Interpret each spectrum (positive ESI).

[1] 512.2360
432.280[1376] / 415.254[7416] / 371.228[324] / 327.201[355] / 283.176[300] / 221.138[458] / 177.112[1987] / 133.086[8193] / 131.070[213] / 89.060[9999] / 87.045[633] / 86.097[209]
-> Likely O=S(=O)(O)OCCOCCOCCOCCOCCOCCOCCOCCOCCO (C18H38O13S, [M+NH4]+). Class: Organic sulfuric acids and derivatives. Estimated probability 0.72. Retention time: 3.2 min.
Ranked candidates for C18H38O13S [M+NH4]+: O=S(=O)(O)OCCOCCOCCOCCOCCOCCOCCOCCOCCO 0.72 | not listed 0.28
Fragment ions: 87.045 C4H7O2+ | 89.060 C4H9O2+ (*CCOCCO) | 177.112 C8H17O4+ (*CCOCCOCCOCCO) | 221.138 C10H21O5+ (*CCOCCOCCOCCOCCO) | 415.254 C18H39O10+ (*OCCOCCOCCOCCOCCOCCOCCOCCOCCO)

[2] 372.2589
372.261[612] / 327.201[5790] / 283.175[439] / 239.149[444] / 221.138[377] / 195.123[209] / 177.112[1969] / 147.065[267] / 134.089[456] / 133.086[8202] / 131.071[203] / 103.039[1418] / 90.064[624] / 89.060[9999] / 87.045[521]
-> C16H38NO8+; most likely C16H34O8 as [M+NH4]+. No structure assigned. Estimated probability 0.87. Retention time: 3.3 min.
Ranked candidates for C16H34O8 [M+NH4]+: CCOCCOCCOCCOCCOCCOCCOCCO 0.30 | CCC(O)COCCOCCOCCOCCOCCOCCO 0.05 | not listed 0.65
Fragment ions: 87.045 C4H7O2+ | 89.060 C4H9O2+ | 103.039 C4H7O3+ | 177.112 C8H17O4+ | 239.149 C10H23O6+ | 283.175 C12H27O7+ | 327.201 C14H31O8+ | 372.261 precursor

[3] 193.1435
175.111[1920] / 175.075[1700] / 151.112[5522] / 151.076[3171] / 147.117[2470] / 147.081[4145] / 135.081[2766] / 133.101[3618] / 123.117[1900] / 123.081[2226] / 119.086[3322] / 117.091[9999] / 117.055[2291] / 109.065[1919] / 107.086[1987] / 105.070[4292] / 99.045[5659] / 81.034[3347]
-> C9H21O4+; most likely C9H20O4 as [M+H]+. No structure assigned. Retention time: 3.3 min.

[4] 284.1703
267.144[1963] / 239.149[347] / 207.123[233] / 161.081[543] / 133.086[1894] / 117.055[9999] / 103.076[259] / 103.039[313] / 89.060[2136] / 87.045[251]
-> [M+NH4]+ of C11H22O7; best candidate, uncertain: COC(=O)COCCOCCOCCOCCO. Estimated probability 0.69. Retention time: 3.2 min.
Ranked candidates for C11H22O7 [M+NH4]+: COC(=O)COCCOCCOCCOCCO 0.69 | not listed 0.31
Fragment ions: 89.060 C4H9O2+ | 117.055 C5H9O3+ | 267.144 C11H23O7+

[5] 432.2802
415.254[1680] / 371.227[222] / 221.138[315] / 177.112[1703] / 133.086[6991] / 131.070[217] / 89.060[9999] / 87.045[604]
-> [M+NH4]+ of C18H38O10; best candidate, uncertain: Nonaethylene glycol, OCCOCCOCCOCCOCCOCCOCCOCCOCCO. Class: Organooxygen compounds. Estimated probability 0.56. Retention time: 3.4 min.
Ranked candidates for C18H38O10 [M+NH4]+: Nonaethylene glycol, OCCOCCOCCOCCOCCOCCOCCOCCOCCO 0.56 | not listed 0.44
Fragment ions: 87.045 C4H7O2+ | 89.060 C4H9O2+ | 177.112 C8H17O4+

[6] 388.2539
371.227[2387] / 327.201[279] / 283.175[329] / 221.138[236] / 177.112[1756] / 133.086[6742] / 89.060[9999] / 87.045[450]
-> [M+NH4]+ of C16H34O9; best candidate, uncertain: Octaethylene glycol, OCCOCCOCCOCCOCCOCCOCCOCCO. Estimated probability 0.56. Retention time: 3.1 min.
Ranked candidates for C16H34O9 [M+NH4]+: Octaethylene glycol, OCCOCCOCCOCCOCCOCCOCCOCCO 0.56 | not listed 0.44
Fragment ions: 87.045 C4H7O2+ | 89.060 C4H9O2+ | 177.112 C8H17O4+

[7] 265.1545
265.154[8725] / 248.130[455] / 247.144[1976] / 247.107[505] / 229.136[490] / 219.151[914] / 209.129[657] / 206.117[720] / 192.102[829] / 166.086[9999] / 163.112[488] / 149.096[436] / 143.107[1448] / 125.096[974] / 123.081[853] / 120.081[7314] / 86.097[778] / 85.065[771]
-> C14H21N2O3+; most likely C14H20N2O3 as [M+H]+. No structure assigned. This scan alone may not settle the call. Estimated probability 0.78. Retention time: 3.3 min.
Fragment ions: 85.065 C5H9O+ | 86.097 C5H12N+ | 120.081 C8H10N+ | 125.096 C8H13O+ | 143.107 C8H15O2+ | 163.112 C11H15O+ | 166.086 C9H12NO2+ | 192.102 C11H14NO2+ | 206.117 C12H16NO2+ | 209.129 C11H17N2O2+ | 247.144 C14H19N2O2+ | 248.130 C14H18NO3+ | 265.154 precursor

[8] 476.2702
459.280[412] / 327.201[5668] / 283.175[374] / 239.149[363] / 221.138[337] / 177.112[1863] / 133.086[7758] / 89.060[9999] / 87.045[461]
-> C19H42NO12+; most likely C19H38O12 as [M+NH4]+. No structure assigned. Estimated probability 0.79. Retention time: 3.4 min.
Ranked candidates for C19H38O12 [M+NH4]+: OCCOCCOCCOCCOCCOCCOCCOC1OCC(O)C(O)C1O (in silico) 0.14 | OCCOCCOCCOCCOCCOCCOCCOC1OC(CO)C(O)C1O (in silico) 0.03 | not listed 0.83
Fragment ions: 87.045 C4H7O2+ | 89.060 C4H9O2+ | 177.112 C8H17O4+

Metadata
Source given for the study: environmental samples
Acquired on: Q Exactive
Material: seawater dissolved organic matter
Extract: PPL solid-phase extraction
Method: positive mode
Title: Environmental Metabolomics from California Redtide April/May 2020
